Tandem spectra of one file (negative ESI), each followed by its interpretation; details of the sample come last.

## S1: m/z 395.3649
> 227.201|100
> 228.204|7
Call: Candidate ion formulas, none certain: C24H47N2O2-, score 0.35. The spectrum may be mixed. Eluted at 8.9 min. CE 40.

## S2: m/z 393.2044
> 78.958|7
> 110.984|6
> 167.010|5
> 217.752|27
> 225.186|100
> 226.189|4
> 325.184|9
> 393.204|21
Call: Ion C18H34O7P-, likely [M-H]- of C18H35O7P; structure open. The spectrum may be mixed. Eluted at 8.9 min. CE 40.
Possible structures for C18H35O7P [M-H]- (probability): CCCCC=CCCCCCCCC(=O)OCC(O)COP(=O)(O)OC (in silico) 11%; CCCCC=CCCCCCCCC(=O)OC(CO)COP(=O)(O)OC (in silico) 7%; none of these 82%
Peak assignments: 78.958 O3P-; 110.984 CH4O4P-; 167.010 C4H8O5P-; 225.186 C14H25O2- (loss of C4H9O5P); 393.204 C18H34O7P- precursor

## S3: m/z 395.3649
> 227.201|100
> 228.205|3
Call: Candidate ion formulas, none certain: C24H47N2O2-, score 0.37. The spectrum may be mixed. Eluted at 8.8 min. CE 40.

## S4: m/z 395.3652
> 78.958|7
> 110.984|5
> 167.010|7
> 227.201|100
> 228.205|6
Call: Candidate ion formulas, none certain: C24H47N2O2-, score 0.36. The spectrum may be mixed. Eluted at 9.0 min. CE 40.

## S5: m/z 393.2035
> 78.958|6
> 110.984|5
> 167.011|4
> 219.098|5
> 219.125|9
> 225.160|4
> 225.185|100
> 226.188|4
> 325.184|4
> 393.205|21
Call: Ion C18H34O7P-, likely [M-H]- of C18H35O7P; structure open. The spectrum may be mixed. Eluted at 8.8 min. CE 40.
Possible structures for C18H35O7P [M-H]- (probability): CCCCC=CCCCCCCCC(=O)OCC(O)COP(=O)(O)OC (in silico) 11%; CCCCC=CCCCCCCCC(=O)OC(CO)COP(=O)(O)OC (in silico) 7%; none of these 82%
Peak assignments: 78.958 O3P-; 110.984 CH4O4P-; 167.011 C4H8O5P-; 225.185 C14H25O2- (loss of C4H9O5P); 393.205 C18H34O7P- precursor

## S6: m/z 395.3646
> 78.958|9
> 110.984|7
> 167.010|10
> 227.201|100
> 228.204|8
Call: Candidate ion formulas, none certain: C24H47N2O2-, score 0.34. The spectrum may be mixed. Eluted at 9.0 min. CE 40.

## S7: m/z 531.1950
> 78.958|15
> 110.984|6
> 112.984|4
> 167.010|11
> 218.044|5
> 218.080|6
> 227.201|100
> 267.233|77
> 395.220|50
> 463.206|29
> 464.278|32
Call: Candidate ion formulas, none certain: C19H36N2O13P-, score 0.11. Eluted at 9.0 min. CE 40.

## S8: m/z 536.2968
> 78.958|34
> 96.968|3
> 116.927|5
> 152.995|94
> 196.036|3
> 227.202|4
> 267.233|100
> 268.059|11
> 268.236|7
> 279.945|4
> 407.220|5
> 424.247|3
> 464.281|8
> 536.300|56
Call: Probably LPS 19:1, C25H48NO9P, as [M-H]-. Eluted at 8.9 min. CE 40.
Peak assignments: 78.958 O3P-; 152.995 C3H6O5P-; 227.202 C14H27O2-; 267.233 C17H31O2-; 407.220 C19H36O7P- (loss of C6H11NO2); 536.300 C25H47NO9P- precursor

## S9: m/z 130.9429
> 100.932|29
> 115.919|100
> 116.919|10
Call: Reads as inorganic or metal-containing ion. Eluted at 8.9 min. CE 40.

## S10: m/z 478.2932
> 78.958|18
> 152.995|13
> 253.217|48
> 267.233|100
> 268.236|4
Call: Ion C23H45NO7P-, likely [M-H]- of C23H46NO7P; structure open. The spectrum may be mixed. Eluted at 9.0 min. CE 40.
Possible structures for C23H46NO7P [M-H]- (probability): CCCCCCCC=CCCCCCCCC(=O)OCC(O)COP(=O)(O)OCCNC (in silico) 13%; CCCCCCC1CC1CCCCCCCC(=O)OCC(O)COP(=O)(O)OCCNC (in silico) 3%; none of these 84%
Peak assignments: 78.958 O3P-; 152.995 C3H6O5P-; 253.217 C16H29O2-; 267.233 C17H31O2-

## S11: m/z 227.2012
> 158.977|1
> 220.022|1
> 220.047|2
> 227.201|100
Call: Best ion formula, uncertain: C14H27O2-. May be an in-source fragment. Eluted at 9.0 min. CE 40.

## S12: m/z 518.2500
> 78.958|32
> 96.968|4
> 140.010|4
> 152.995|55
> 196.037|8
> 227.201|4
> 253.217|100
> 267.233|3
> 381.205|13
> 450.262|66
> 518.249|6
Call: Best ion formula, uncertain: C24H41NO9P-. Another ion of the same compound would help confirm this. Eluted at 8.9 min. CE 40.
Peak assignments: 78.958 O3P-; 140.010 C2H7NO4P-; 152.995 C3H6O5P-; 196.037 C5H11NO5P-; 253.217 C16H29O2-; 381.205 C17H34O7P- (loss of C7H7NO2); 518.249 C24H41NO9P- precursor

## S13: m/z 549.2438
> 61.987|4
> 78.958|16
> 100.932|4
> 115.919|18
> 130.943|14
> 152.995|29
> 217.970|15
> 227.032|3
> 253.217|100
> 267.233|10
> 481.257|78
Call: Probably LPG 16:1, C22H43O9P, as [M-H+HCOONa]-. Another ion of the same compound would help confirm this. Eluted at 9.0 min. CE 40.
Peak assignments: 78.958 O3P-; 253.217 C16H29O2-; 481.257 C22H42O9P- (loss of CHNaO2)

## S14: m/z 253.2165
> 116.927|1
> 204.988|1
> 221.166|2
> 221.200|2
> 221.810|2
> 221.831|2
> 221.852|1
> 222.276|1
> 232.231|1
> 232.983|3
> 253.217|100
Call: Best ion formula, uncertain: C16H29O2-. This scan alone may not settle the call. Eluted at 8.9 min. CE 40.

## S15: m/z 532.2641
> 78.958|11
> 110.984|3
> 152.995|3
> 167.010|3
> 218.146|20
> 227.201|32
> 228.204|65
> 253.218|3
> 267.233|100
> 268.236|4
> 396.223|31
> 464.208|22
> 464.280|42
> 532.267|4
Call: Best ion formula, uncertain: C25H43NO9P-. Another ion of the same compound would help confirm this. The spectrum may be mixed. Eluted at 8.9 min. CE 40.

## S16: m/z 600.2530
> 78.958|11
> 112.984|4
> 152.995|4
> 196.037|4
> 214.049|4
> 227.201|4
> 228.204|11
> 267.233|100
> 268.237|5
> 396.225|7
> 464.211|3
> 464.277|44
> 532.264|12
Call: Ion C26H44NNaO11P-, likely [M+Na-2H]- of C26H46NO11P; structure open. Another ion of the same compound would help confirm this. Eluted at 9.0 min. CE 40.
Peak assignments: 78.958 O3P-; 112.984 C2H2NaO4-; 227.201 C14H27O2-; 267.233 C17H31O2-; 396.225 C19H36NNaO4P-; 464.277 C22H43NO7P- (loss of C4HNaO4)

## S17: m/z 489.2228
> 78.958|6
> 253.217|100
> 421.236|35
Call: A weak lead: LPA 17:1, C20H39O7P, [M-H+HCOONa]-. Another ion of the same compound would help confirm this. Eluted at 9.0 min. CE 40.
Peak assignments: 78.958 O3P-; 253.217 C16H29O2-; 421.236 C20H38O7P- (loss of CHNaO2)

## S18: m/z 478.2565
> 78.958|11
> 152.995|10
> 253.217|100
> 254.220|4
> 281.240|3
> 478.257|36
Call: Ion C22H41NO8P-, likely [M-H]- of C22H42NO8P; structure open. This scan alone may not settle the call. Eluted at 8.8 min. CE 40.
Possible structures for C22H42NO8P [M-H]- (probability): CCCCCCC=CCCCCCCCC(=O)OCCCOP(=O)(O)OCC(N)C(=O)O 6%; CCCCCCC=CCCCCCCCC(=O)OCC(O)COP(=O)(O)OCCNC=O (in silico) 3%; CCCCCC=CCCCCCCCC(=O)NCCOP(=O)(O)OCC(O)COC(C)=O 3%; CCCCC=CCCCCCCCC(=O)NCCOP(=O)(O)OCC(O)COC(=O)CC 3%; none of these 85%
Peak assignments: 78.958 O3P-; 152.995 C3H6O5P-; 253.217 C16H29O2-; 478.257 C22H41NO8P- precursor

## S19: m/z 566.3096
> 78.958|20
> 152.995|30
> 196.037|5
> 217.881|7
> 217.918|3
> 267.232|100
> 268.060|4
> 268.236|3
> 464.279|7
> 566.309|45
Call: A weak lead: PE 21:1;O2, C26H50NO10P, [M-H]-. Eluted at 8.9 min. CE 40.
Peak assignments: 78.958 O3P-; 152.995 C3H6O5P-; 196.037 C5H11NO5P-; 267.232 C17H31O2-; 464.279 C22H43NO7P- (loss of C4H6O3); 566.309 C26H49NO10P- precursor

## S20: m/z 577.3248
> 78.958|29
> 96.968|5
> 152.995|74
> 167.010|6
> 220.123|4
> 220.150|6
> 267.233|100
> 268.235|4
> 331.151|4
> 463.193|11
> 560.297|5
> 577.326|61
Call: Best ion formula, uncertain: C27H50N2O9P-. Eluted at 8.9 min. CE 40.
Peak assignments: 78.958 O3P-; 96.968 H2O4P-; 152.995 C3H6O5P-; 267.233 C17H31O2-; 463.193 C20H34NO9P-•; 560.297 C27H47NO9P- (loss of NH3); 577.326 C27H50N2O9P- precursor

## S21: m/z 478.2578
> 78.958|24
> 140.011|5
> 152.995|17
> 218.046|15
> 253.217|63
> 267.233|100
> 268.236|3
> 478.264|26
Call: Ion C22H41NO8P-, likely [M-H]- of C22H42NO8P; structure open. The spectrum may be mixed. Eluted at 9.0 min. CE 40.
Possible structures for C22H42NO8P [M-H]- (probability): CCCCCCC=CCCCCCCCC(=O)OCCCOP(=O)(O)OCC(N)C(=O)O 9%; CCCCCCC=CCCCCCCCC(=O)OCC(O)COP(=O)(O)OCCNC=O (in silico) 5%; CCCCCC=CCCCCCCCC(=O)NCCOP(=O)(O)OCC(O)COC(C)=O 4%; CCCCC=CCCCCCCCC(=O)NCCOP(=O)(O)OCC(O)COC(=O)CC 4%; CCCC=CCCCCCCCC(=O)NCCOP(=O)(O)OCC(O)COC(=O)CCC 3%; none of these 75%
Peak assignments: 78.958 O3P-; 140.011 C2H7NO4P-; 152.995 C3H6O5P-; 218.046 C11H8NO4-; 253.217 C16H29O2-; 267.233 C17H31O2-

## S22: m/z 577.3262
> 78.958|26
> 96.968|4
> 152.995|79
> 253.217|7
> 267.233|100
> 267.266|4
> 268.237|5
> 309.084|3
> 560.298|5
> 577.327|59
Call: Best ion formula, uncertain: C27H50N2O9P-. Likely class: Glycerophospholipids. Eluted at 9.0 min. CE 40.
Peak assignments: 78.958 O3P-; 96.968 H2O4P-; 152.995 C3H6O5P-; 253.217 C16H29O2-; 267.233 C17H31O2-; 560.298 C27H47NO9P- (loss of NH3); 577.327 C27H50N2O9P- precursor

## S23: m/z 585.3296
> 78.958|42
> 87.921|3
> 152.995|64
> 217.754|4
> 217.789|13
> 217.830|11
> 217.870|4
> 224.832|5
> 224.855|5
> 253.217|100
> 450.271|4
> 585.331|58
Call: Candidate ion formulas, none certain: C29H50N2O8P-, score 0.14. Eluted at 8.9 min. CE 40.

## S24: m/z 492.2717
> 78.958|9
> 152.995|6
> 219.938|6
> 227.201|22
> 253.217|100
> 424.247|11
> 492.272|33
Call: Probably PE 18:1, C23H44NO8P, as [M-H]-. Eluted at 8.9 min. CE 40.
Peak assignments: 78.958 O3P-; 152.995 C3H6O5P-; 227.201 C14H27O2-; 253.217 C16H29O2-; 424.247 C19H39NO7P- (loss of C4H4O); 492.272 C23H43NO8P- precursor

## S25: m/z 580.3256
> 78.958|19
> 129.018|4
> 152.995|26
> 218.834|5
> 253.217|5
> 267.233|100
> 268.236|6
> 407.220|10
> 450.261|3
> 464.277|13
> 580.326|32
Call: Ion C27H51NO10P-, likely [M-H]- of C27H52NO10P; structure open. Eluted at 8.9 min. CE 40.
Peak assignments: 78.958 O3P-; 129.018 C5H5O4-; 152.995 C3H6O5P-; 253.217 C16H29O2-; 267.233 C17H31O2-; 407.220 C19H36O7P- (loss of C8H15NO3); 464.277 C22H43NO7P- (loss of C5H8O3); 580.326 C27H51NO10P- precursor

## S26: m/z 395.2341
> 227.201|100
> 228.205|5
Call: Candidate ion formulas, none certain: C22H36O4P-, score 0.12. The spectrum may be mixed. Eluted at 8.8 min. CE 40.

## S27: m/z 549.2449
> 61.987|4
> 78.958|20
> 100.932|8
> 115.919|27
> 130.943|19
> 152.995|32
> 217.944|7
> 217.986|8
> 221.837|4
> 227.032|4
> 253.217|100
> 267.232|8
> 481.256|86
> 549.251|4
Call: Probably LPG 16:1, C22H43O9P, as [M-H+HCOONa]-. Another ion of the same compound would help confirm this. Eluted at 8.9 min. CE 40.
Peak assignments: 78.958 O3P-; 253.217 C16H29O2-; 267.232 C17H31O2-; 481.256 C22H42O9P- (loss of CHNaO2)

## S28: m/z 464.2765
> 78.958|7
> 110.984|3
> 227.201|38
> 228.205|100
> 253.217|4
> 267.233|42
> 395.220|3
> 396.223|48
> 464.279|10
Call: Ion formula C22H43NO7P-; adduct and structure open. May be an in-source fragment. Much of the strong signal is not assigned to this ion. The spectrum may be mixed. Eluted at 8.8 min. CE 40.

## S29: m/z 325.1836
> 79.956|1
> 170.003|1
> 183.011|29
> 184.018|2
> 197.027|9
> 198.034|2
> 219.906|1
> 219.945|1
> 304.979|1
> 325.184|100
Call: [M-H]- of C18H30O3S; a weak lead is 4-dodecan-6-ylbenzenesulfonic acid, CCCCCCC(CCCCC)c1ccc(S(=O)(=O)O)cc1 or something close to it. Likely class: Benzene and substituted derivatives. Eluted at 8.9 min. CE 40.
Possible structures for C18H30O3S [M-H]- (probability): 4-dodecan-3-ylbenzenesulfonic acid, CCCCCCCCCC(CC)c1ccc(S(=O)(=O)O)cc1 30%; 4-dodecan-2-ylbenzenesulfonic acid, CCCCCCCCCCC(C)c1ccc(S(=O)(=O)O)cc1 9%; 4-dodecan-6-ylbenzenesulfonic acid, CCCCCCC(CCCCC)c1ccc(S(=O)(=O)O)cc1 3%; 4-(4,6,8-trimethylnonan-3-yl)benzenesulfonic acid, CCC(c1ccc(S(=O)(=O)O)cc1)C(C)CC(C)CC(C)C 3%; none of these 55%
Peak assignments: 183.011 C8H7O3S- (loss of C10H22); 197.027 C9H9O3S- (loss of C9H20); 325.184 C18H29O3S- precursor

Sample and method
Sample origin: Edwardsiella tarda
Instrument: Agilent 6470A
Time: 5 h
Medium: M9 minimal medium
Strain: ATCC 15947
Material: Bacterial cells
Treatment: control (no arginine)
Run details: chromatography: Normal phase; Agilent ZORBAX Eclipse Plus C18 (100 x 2.1 mm, 3.5 µm)
Title: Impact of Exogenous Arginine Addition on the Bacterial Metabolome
